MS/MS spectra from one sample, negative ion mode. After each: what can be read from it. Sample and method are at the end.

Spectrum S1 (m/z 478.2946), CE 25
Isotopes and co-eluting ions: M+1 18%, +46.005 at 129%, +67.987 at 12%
281.248  1.000 (C18H33O2-)
478.294  0.402 (C23H45NO7P- (precursor))
120.103  0.162 (C5H14NO2-)
75.008  0.161 (C2H3O3-)
423.233  0.157
310.358  0.151
189.969  0.145
290.739  0.128
Interpretation: A weak lead: LPE 18:1, C23H46NO7P, [M-H]-. This scan alone may not settle the call. Estimated probability 0.52. RT = 2.1 min

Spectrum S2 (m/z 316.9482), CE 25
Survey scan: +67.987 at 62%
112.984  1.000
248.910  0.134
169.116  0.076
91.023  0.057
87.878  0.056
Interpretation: Likely inorganic or metal-containing ion. Estimated probability 0.65. RT = 2.1 min

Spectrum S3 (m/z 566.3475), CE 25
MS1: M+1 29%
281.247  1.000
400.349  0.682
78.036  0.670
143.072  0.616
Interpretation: The ion is C27H53NO9P-. This scan alone may not settle the call. RT = 2.1 min

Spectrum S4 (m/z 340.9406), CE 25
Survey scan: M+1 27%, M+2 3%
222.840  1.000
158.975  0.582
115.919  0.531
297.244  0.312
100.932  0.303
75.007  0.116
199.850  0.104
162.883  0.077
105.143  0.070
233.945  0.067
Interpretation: Likely inorganic or metal-containing ion. Estimated probability 0.80. RT = 2.1 min

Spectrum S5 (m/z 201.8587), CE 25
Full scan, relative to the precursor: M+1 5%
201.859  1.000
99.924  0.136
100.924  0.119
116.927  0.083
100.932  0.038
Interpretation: Likely inorganic or metal-containing ion. Estimated probability 0.80. RT = 2.1 min

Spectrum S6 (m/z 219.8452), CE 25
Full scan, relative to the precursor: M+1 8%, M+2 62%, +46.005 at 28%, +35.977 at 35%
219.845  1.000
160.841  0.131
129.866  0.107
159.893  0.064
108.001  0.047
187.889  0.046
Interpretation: Likely inorganic or metal-containing ion. Estimated probability 0.80. RT = 2.1 min

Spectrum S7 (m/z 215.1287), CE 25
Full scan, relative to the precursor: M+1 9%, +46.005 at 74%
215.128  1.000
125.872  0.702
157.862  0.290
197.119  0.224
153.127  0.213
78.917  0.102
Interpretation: Ion formula probably C11H19O4-. This ion alone may not settle the call. RT = 2.1 min

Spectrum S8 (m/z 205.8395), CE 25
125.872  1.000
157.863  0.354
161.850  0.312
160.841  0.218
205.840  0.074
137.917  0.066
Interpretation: Likely inorganic or metal-containing ion. Estimated probability 0.80. RT = 2.1 min

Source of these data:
Organism or sample type: Homo sapiens
MS platform: Thermo Q Exactive Orbitrap
Sample: blank or medium control
Sample: genotype: control shRNA (shNC); method: negative ion mode; medium: DMEM with 10% fetal bovine serum; extract: methanol-chloroform lipid extraction; strain: RCC4; material: renal cancer cells
Study: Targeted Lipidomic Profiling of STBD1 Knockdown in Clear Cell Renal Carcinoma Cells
